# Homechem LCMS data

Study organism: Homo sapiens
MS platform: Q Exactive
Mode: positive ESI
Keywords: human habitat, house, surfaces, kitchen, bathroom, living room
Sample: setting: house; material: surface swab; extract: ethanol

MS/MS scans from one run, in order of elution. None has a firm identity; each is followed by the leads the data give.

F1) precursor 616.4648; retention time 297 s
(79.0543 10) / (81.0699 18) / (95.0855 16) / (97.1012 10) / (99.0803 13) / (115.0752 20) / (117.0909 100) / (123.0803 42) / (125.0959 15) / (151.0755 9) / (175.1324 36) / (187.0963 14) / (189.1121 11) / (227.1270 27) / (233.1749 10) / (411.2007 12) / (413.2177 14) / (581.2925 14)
Tentatively PPG (10), CC(O)COC(C)COC(C)COC(C)COC(C)COC(C)COC(C)COC(C)COC(C)COC(C)CO (C30H62O11, [M+NH4]+).
Assigned peaks: 233.1749 = C12H25O4+; 227.1270 = C12H19O4+; 189.1121 = C9H17O4+; 187.0963 = C9H15O4+; 175.1324 = C9H19O3+; 151.0755 = C9H11O2+; 117.0909 = C6H13O2+; 115.0752 = C6H11O2+; 99.0803 = C6H11O+; 97.1012 = C7H13+; 95.0855 = C7H11+; 81.0699 = C6H9+; 79.0543 = C6H7+
Ranked candidates for C30H62O11 [M+NH4]+: PPG (10), CC(O)COC(C)COC(C)COC(C)COC(C)COC(C)COC(C)COC(C)COC(C)COC(C)CO (67%); CC(O)COC(C)COC(C)COC(C)COC(C)COCC(C)OCC(C)OCC(C)OCC(C)OCC(C)O (7%); not listed (26%)

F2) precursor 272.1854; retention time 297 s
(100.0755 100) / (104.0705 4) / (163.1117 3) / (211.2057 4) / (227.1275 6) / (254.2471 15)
Best ion formula, uncertain: C14H26NO4+.
Assigned peaks: 227.1275 = C12H19O4+ (loss of C2H7N); 104.0705 = C4H10NO2+ (loss of C10H16O2); 100.0755 = C5H10NO+ (loss of C9H16O3)

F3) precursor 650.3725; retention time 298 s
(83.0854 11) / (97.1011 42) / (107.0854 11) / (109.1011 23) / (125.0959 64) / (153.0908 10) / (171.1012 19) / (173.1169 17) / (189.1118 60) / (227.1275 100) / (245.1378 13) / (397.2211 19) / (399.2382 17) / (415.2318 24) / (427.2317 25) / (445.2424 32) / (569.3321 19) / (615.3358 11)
Best ion formula, uncertain: C31H56NO13+.
Assigned peaks: 615.3358 = C31H51O12+ (loss of H2O + NH3); 569.3321 = C30H49O10+ (loss of CH7NO3); 445.2424 = C22H37O9+; 427.2317 = C22H35O8+; 415.2318 = C21H35O8+; 399.2382 = C21H35O7+; 397.2211 = C21H33O7+; 245.1378 = C12H21O5+; 227.1275 = C12H19O4+; 189.1118 = C9H17O4+; 173.1169 = C9H17O3+; 171.1012 = C9H15O3+; 153.0908 = C9H13O2+; 109.1011 = C8H13+; 107.0854 = C8H11+; 97.1011 = C7H13+; 83.0854 = C6H11+

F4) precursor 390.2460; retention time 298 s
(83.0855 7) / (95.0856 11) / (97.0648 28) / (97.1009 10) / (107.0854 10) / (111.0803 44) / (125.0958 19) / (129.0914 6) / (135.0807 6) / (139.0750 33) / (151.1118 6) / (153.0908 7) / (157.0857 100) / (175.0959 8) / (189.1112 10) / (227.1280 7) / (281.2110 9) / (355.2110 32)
Low-mass fragments fit 157.0857 C8H13O3+, 151.1118 C10H15O+, 129.0914 C7H13O2+, 111.0803 C7H11O+, 107.0854 C8H11+, 97.1009 C7H13+, 97.0648 C6H9O+, 95.0856 C7H11+, 83.0855 C6H11+. No confident formula. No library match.

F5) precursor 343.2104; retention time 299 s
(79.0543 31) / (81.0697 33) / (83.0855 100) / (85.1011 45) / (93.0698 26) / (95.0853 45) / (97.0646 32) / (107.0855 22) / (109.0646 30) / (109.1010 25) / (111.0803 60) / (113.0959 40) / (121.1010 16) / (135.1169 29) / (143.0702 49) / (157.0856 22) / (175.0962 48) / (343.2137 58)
Candidate ion formulas, none certain: C18H31O6+ (score 0.82, explains 100%). If C18H31O6+: fragment formulas: 175.0962 C8H15O4+, 157.0856 C8H13O3+, 143.0702 C7H11O3+, 135.1169 C10H15+, 113.0959 C7H13O+, 111.0803 C7H11O+, 109.1010 C8H13+, 109.0646 C7H9O+, 107.0855 C8H11+, 97.0646 C6H9O+, 95.0853 C7H11+, 93.0698 C7H9+, 85.1011 C6H13+, 83.0855 C6H11+, 81.0697 C6H9+, 79.0543 C6H7+. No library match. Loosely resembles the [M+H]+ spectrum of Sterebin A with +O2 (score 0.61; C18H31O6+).

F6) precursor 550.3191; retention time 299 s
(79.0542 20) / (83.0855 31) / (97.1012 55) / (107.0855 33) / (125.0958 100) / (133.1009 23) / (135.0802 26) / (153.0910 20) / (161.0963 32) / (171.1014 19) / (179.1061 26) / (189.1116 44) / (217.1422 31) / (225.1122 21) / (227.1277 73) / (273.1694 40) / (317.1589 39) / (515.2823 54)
Best ion formula, uncertain: C24H49NNaO11+. This ion alone may not settle the call.
Assigned peaks: 273.1694 = C14H25O5+; 227.1277 = C12H19O4+; 225.1122 = C12H17O4+; 217.1422 = C11H21O4+; 189.1116 = C9H17O4+; 179.1061 = C11H15O2+; 171.1014 = C9H15O3+; 161.0963 = C11H13O+; 153.0910 = C9H13O2+; 133.1009 = C10H13+; 107.0855 = C8H11+; 97.1012 = C7H13+; 83.0855 = C6H11+; 79.0542 = C6H7+

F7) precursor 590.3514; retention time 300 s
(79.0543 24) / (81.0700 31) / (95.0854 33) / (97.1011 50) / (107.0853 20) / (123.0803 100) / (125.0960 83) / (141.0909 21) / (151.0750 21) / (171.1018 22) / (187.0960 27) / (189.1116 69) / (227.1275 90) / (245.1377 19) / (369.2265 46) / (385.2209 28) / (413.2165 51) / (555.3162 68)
Best ion formula, uncertain: C29H52NO11+.
Assigned peaks: 555.3162 = C29H47O10+ (loss of H2O + NH3); 413.2165 = C21H33O8+ (loss of C8H19NO3); 385.2209 = C20H33O7+; 369.2265 = C20H33O6+; 245.1377 = C12H21O5+; 227.1275 = C12H19O4+; 189.1116 = C9H17O4+; 187.0960 = C9H15O4+; 171.1018 = C9H15O3+; 151.0750 = C9H11O2+; 141.0909 = C8H13O2+; 107.0853 = C8H11+; 97.1011 = C7H13+; 95.0854 = C7H11+; 81.0700 = C6H9+; 79.0543 = C6H7+

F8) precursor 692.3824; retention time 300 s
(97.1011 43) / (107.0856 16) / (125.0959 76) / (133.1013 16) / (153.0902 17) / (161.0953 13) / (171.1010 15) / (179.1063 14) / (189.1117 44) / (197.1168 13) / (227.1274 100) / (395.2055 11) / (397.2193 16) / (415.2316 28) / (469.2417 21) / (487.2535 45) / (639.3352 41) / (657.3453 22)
Likely formula C33H54O14 ([M+NH4]+, ion C33H58NO14+). This scan alone may not settle the call.
Assigned peaks: 657.3453 = C33H53O13+ (loss of H2O + NH3); 639.3352 = C33H51O12+ (loss of 2 H2O + NH3); 487.2535 = C24H39O10+; 469.2417 = C24H37O9+; 415.2316 = C21H35O8+; 395.2055 = C21H31O7+; 227.1274 = C12H19O4+; 197.1168 = C11H17O3+; 189.1117 = C9H17O4+; 179.1063 = C11H15O2+; 171.1010 = C9H15O3+; 161.0953 = C11H13O+; 153.0902 = C9H13O2+; 133.1013 = C10H13+; 107.0856 = C8H11+; 97.1011 = C7H13+

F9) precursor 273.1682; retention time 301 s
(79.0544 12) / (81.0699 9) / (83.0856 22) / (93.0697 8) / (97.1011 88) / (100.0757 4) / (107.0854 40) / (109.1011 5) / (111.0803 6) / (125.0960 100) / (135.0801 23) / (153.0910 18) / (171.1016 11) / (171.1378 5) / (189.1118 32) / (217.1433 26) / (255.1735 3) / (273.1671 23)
Likely formula C14H24O5 ([M+H]+, ion C14H25O5+).
Assigned peaks: 273.1671 = precursor; 217.1433 = C11H21O4+ (loss of C3H4O); 189.1118 = C9H17O4+ (loss of C5H8O); 171.1378 = C10H19O2+ (loss of C4H6O3); 171.1016 = C9H15O3+ (loss of C5H10O2); 153.0910 = C9H13O2+ (loss of C5H12O3); 111.0803 = C7H11O+ (loss of C7H14O4); 109.1011 = C8H13+ (loss of C6H12O5); 107.0854 = C8H11+ (loss of C6H14O5); 97.1011 = C7H13+ (loss of C7H12O5); 93.0697 = C7H9+ (loss of C7H16O5); 83.0856 = C6H11+ (loss of C8H14O5); 81.0699 = C6H9+ (loss of C8H16O5); 79.0544 = C6H7+ (loss of C8H18O5)

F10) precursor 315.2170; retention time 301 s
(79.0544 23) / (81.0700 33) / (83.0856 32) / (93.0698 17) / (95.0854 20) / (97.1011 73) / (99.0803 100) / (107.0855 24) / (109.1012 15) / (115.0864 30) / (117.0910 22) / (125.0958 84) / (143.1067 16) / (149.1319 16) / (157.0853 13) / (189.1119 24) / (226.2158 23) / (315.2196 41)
Best ion formula, uncertain: C17H31O5+.
Assigned peaks: 315.2196 = precursor; 189.1119 = C9H17O4+ (loss of C8H14O); 157.0853 = C8H13O3+ (loss of C9H18O2); 149.1319 = C11H17+ (loss of C6H14O5); 143.1067 = C8H15O2+ (loss of C9H16O3); 117.0910 = C6H13O2+ (loss of C11H18O3); 109.1012 = C8H13+; 107.0855 = C8H11+; 99.0803 = C6H11O+; 97.1011 = C7H13+; 95.0854 = C7H11+; 93.0698 = C7H9+; 83.0856 = C6H11+; 81.0700 = C6H9+; 79.0544 = C6H7+

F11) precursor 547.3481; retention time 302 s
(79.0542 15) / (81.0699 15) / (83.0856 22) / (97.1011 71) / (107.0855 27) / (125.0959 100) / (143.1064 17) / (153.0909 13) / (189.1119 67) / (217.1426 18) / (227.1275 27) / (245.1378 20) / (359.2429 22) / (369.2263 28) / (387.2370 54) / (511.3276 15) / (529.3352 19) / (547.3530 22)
Likely formula C28H50O10 ([M+H]+, ion C28H51O10+).
Assigned peaks: 547.3530 = precursor; 529.3352 = C28H49O9+ (loss of H2O); 511.3276 = C28H47O8+ (loss of 2 H2O); 387.2370 = C20H35O7+ (loss of C8H16O3); 369.2263 = C20H33O6+ (loss of C8H18O4); 359.2429 = C19H35O6+ (loss of C9H16O4); 245.1378 = C12H21O5+; 227.1275 = C12H19O4+; 217.1426 = C11H21O4+; 189.1119 = C9H17O4+; 153.0909 = C9H13O2+; 143.1064 = C8H15O2+; 107.0855 = C8H11+; 97.1011 = C7H13+; 83.0856 = C6H11+; 81.0699 = C6H9+; 79.0542 = C6H7+

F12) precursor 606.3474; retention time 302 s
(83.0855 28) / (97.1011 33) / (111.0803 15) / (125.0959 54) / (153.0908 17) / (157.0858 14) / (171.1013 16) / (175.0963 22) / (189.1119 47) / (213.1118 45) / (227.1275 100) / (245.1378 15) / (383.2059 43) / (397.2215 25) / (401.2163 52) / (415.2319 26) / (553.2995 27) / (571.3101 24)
Best ion formula, uncertain: C29H52NO12+.
Assigned peaks: 571.3101 = C29H47O11+ (loss of H2O + NH3); 553.2995 = C29H45O10+ (loss of 2 H2O + NH3); 415.2319 = C21H35O8+ (loss of C8H17NO4); 401.2163 = C20H33O8+; 397.2215 = C21H33O7+; 383.2059 = C20H31O7+; 245.1378 = C12H21O5+; 227.1275 = C12H19O4+; 213.1118 = C11H17O4+; 189.1119 = C9H17O4+; 175.0963 = C8H15O4+; 171.1013 = C9H15O3+; 157.0858 = C8H13O3+; 153.0908 = C9H13O2+; 111.0803 = C7H11O+; 97.1011 = C7H13+; 83.0855 = C6H11+

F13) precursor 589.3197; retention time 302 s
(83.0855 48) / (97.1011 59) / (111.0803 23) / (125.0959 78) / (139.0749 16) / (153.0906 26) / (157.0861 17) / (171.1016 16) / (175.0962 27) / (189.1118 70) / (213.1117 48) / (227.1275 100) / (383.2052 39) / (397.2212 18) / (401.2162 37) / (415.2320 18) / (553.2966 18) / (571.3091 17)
Best ion formula, uncertain: C29H49O12+.
Assigned peaks: 571.3091 = C29H47O11+ (loss of H2O); 415.2320 = C21H35O8+ (loss of C8H14O4); 401.2162 = C20H33O8+ (loss of C9H16O4); 397.2212 = C21H33O7+ (loss of C8H16O5); 383.2052 = C20H31O7+; 227.1275 = C12H19O4+; 213.1117 = C11H17O4+; 189.1118 = C9H17O4+; 175.0962 = C8H15O4+; 171.1016 = C9H15O3+; 157.0861 = C8H13O3+; 153.0906 = C9H13O2+; 139.0749 = C8H11O2+; 111.0803 = C7H11O+; 97.1011 = C7H13+; 83.0855 = C6H11+

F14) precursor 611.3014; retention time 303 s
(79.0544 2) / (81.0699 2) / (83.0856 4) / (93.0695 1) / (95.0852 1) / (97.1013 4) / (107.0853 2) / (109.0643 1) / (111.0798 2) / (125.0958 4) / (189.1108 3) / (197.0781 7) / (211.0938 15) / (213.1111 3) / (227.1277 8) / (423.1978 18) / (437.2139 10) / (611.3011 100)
Best ion formula, uncertain: C29H48NaO12+.
Assigned peaks: 611.3011 = precursor; 437.2139 = C21H34NaO8+ (loss of C8H14O4); 423.1978 = C20H32NaO8+ (loss of C9H16O4); 227.1277 = C12H19O4+; 213.1111 = C11H17O4+; 211.0938 = C9H16NaO4+; 197.0781 = C8H14NaO4+; 111.0798 = C7H11O+; 109.0643 = C7H9O+; 107.0853 = C8H11+; 97.1013 = C7H13+; 95.0852 = C7H11+; 93.0695 = C7H9+; 83.0856 = C6H11+; 81.0699 = C6H9+; 79.0544 = C6H7+

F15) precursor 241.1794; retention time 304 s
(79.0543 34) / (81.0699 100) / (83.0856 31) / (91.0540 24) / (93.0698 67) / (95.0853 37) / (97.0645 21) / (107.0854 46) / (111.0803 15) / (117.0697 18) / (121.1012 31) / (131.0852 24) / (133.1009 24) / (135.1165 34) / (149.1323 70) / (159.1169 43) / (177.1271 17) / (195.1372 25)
A weak lead: FA 12:2;O ethyl ester, C14H24O3, [M+H]+.
Assigned peaks: 195.1372 = C12H19O2+ (loss of C2H6O); 177.1271 = C12H17O+ (loss of C2H8O2); 159.1169 = C12H15+ (loss of C2H10O3); 149.1323 = C11H17+ (loss of C3H8O3); 135.1165 = C10H15+ (loss of C4H10O3); 131.0852 = C10H11+ (loss of C4H14O3); 117.0697 = C9H9+ (loss of C5H16O3); 111.0803 = C7H11O+ (loss of C7H14O2); 107.0854 = C8H11+ (loss of C6H14O3); 97.0645 = C6H9O+ (loss of C8H16O2); 95.0853 = C7H11+ (loss of C7H14O3); 93.0698 = C7H9+ (loss of C7H16O3); 91.0540 = C7H7+ (loss of C7H18O3); 83.0856 = C6H11+ (loss of C8H14O3); 81.0699 = C6H9+ (loss of C8H16O3); 79.0543 = C6H7+ (loss of C8H18O3)
